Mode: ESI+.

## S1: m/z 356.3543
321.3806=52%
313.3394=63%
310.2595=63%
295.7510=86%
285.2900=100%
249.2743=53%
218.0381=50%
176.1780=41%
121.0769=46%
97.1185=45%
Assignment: Tentative composition C22H46NO2+. Some main peaks are unassigned, so the spectrum may be mixed. RT = 24.0 min

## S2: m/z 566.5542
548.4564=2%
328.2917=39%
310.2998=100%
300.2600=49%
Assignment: Composition C36H72NO3+; not identified further. A better scan would help confirm this. Some main peaks are unassigned, so the spectrum may be mixed. RT = 23.7 min

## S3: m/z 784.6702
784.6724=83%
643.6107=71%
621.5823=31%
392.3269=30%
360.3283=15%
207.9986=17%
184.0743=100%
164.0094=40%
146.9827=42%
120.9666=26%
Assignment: Formula: undetermined. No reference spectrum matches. RT = 23.9 min

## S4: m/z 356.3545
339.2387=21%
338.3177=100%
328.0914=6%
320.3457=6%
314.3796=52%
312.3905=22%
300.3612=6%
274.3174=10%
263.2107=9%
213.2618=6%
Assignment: Tentative composition C22H46NO2+. RT = 24.1 min

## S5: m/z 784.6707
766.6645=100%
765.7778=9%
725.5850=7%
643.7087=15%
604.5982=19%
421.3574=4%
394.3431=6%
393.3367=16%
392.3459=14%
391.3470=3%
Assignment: Tentative composition C46H90NO8+. RT = 23.7 min

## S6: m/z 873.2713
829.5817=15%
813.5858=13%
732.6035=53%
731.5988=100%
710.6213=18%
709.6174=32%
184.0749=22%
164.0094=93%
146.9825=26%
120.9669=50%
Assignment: Formula: undetermined. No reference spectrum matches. RT = 23.8 min

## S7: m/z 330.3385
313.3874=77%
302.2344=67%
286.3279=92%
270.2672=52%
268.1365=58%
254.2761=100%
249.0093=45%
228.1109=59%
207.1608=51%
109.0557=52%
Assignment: Tentative composition C20H44NO2+. Some main peaks are unassigned, so the spectrum may be mixed. RT = 23.8 min

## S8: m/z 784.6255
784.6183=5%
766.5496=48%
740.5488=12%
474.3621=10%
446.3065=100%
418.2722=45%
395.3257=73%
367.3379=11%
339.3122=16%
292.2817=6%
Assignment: A weak lead: PE 40:1, C45H88NO8P, [M+H-H2O]+. RT = 24.1 min

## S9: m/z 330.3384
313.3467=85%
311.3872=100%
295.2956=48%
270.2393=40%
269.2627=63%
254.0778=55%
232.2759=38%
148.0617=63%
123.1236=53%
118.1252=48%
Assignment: Tentative composition C20H44NO2+. Some main peaks are unassigned, so the spectrum may be mixed. RT = 24.1 min

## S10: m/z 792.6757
630.6235=2%
614.6284=4%
282.2813=14% C18H36NO+
265.2740=12%
264.2707=100% C18H34N+
252.2708=14% C17H34N+
Assignment: Likely the lipid HexCer 42:2;O2 (C48H91NO8, [M+H-H2O]+). RT = 23.7 min

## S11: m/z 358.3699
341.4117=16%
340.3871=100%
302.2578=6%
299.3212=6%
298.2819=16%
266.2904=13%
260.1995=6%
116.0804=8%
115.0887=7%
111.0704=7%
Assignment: Tentative composition C22H48NO2+. Some main peaks are unassigned, so the spectrum may be mixed. RT = 24.0 min

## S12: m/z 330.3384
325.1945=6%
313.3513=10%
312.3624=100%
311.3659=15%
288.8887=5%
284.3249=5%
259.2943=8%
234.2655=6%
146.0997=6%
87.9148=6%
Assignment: Tentative composition C20H44NO2+. Some main peaks are unassigned, so the spectrum may be mixed. RT = 23.9 min

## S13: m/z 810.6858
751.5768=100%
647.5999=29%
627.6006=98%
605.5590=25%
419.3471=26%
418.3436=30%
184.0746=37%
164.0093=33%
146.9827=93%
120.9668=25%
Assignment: Formula: undetermined. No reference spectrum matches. RT = 23.8 min

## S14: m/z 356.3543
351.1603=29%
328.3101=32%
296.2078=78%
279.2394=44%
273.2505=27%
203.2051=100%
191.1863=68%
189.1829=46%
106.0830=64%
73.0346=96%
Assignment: Tentative composition C22H46NO2+. Some main peaks are unassigned, so the spectrum may be mixed. RT = 23.7 min

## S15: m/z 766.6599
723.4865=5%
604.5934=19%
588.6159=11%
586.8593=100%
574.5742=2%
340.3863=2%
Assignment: Composition C46H88NO7+; not identified further. A better scan would help confirm this. Some main peaks are unassigned, so the spectrum may be mixed. RT = 23.7 min

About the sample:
Organism: Homo sapiens
MS platform: LTQ Orbitrap Velos
This injection: time: 48 h; treatment: viral protein NSP9 plasmid; material: cells; strain: HEK293T
Project: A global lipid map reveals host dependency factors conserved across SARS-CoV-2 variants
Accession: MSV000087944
